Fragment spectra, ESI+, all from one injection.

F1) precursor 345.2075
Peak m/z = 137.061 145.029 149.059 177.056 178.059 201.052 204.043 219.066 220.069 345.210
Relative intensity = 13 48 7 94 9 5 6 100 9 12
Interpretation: Likely formula C21H28O4 ([M+H]+, ion C21H29O4+). Confidence 0.81. Observed at 8.2 min.
Assigned peaks: 145.029 C9H5O2+; 149.059 C9H9O2+; 177.056 C10H9O3+; 219.066 C12H11O4+; 345.210 C21H29O4+ precursor

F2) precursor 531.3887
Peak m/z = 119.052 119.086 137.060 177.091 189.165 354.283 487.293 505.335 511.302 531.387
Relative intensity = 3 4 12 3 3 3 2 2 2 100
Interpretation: Likely formula C27H56O8 ([M+Na]+, ion C27H56NaO8+). This ion alone may not settle the call. Confidence 0.86. Observed at 8.2 min.
Assigned peaks: 119.086 C9H11+; 177.091 C11H13O2+; 189.165 C14H21+; 531.387 C27H56NaO8+ precursor

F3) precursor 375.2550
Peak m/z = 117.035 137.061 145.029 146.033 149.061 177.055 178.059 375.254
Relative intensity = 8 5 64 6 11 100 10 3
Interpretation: [M+H]+ of C23H34O4; a weak lead is CCCCCCCCCCCC(=O)C=C(O)C=Cc1ccc(O)c(OC)c1 or something close to it. Confidence 0.51. Observed at 8.2 min.
Assigned peaks: 117.035 C8H5O+; 145.029 C9H5O2+; 149.061 C9H9O2+; 177.055 C10H9O3+; 375.254 C23H35O4+ precursor
Candidates for C23H34O4 [M+H]+, with the chance of each: CCCCCCCCCCCC(=O)C=C(O)C=Cc1ccc(O)c(OC)c1 0.39; other 0.61

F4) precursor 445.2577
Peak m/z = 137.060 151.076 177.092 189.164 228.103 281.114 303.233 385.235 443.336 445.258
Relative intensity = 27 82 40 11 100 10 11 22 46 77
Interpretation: Likely formula C24H38O6 ([M+Na]+, ion C24H38NaO6+). Class: Fatty Acyls. Confidence 0.94. Observed at 8.2 min.
Assigned peaks: 151.076 C9H11O2+; 177.092 C11H13O2+; 189.164 C14H21+; 303.233 C20H31O2+; 385.235 C22H34NaO4+; 445.258 C24H38NaO6+ precursor
Candidates for C24H38O6 [M+Na]+, with the chance of each: [3-acetyloxy-1-(3,4-dimethoxyphenyl)dodecan-5-yl] acetate, CCCCCCCC(CC(CCc1ccc(OC)c(OC)c1)OC(C)=O)OC(C)=O 0.49; other 0.51

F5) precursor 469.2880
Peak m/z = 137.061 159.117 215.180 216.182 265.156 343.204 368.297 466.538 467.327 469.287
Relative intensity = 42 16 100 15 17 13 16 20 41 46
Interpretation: Fragments with one fitting formula: 159.117 C12H15+. Formula: undetermined. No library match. Observed at 8.2 min.

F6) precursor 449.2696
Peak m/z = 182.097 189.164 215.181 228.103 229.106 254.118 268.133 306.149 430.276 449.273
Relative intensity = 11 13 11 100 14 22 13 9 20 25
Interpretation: Formula: undetermined. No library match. Observed at 8.2 min.

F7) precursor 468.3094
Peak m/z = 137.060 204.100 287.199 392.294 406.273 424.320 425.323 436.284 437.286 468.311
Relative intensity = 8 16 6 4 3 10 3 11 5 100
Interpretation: Best ion formula, uncertain: C27H43NNaO4+. Confidence 0.51. Observed at 8.3 min.
Assigned peaks: 204.100 C10H15NNaO2+; 287.199 C17H28NaO2+; 392.294 C25H39NNaO+; 406.273 C25H37NNaO2+; 424.320 C26H43NNaO2+; 436.284 C26H39NNaO3+; 468.311 C27H43NNaO4+ precursor

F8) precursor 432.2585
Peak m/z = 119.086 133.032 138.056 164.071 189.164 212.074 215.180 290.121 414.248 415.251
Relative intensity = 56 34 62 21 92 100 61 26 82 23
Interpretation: Precursor loses H2O to 414.248. Fragments with one fitting formula: 138.056 C7H8NO2+, 119.086 C9H11+. Formula: undetermined. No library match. Observed at 8.3 min.

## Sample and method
Source given for the study: food metagenome
Instrument: maXis
Preparation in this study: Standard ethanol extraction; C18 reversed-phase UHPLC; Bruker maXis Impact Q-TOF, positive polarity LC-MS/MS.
Material: raw ginger
Extract: ethanol
Method: C18 RP-UHPLC, positive mode LC-MS/MS, Bruker maXis Impact
Data set: GFOP - Food - Plate2 fruit vegetable
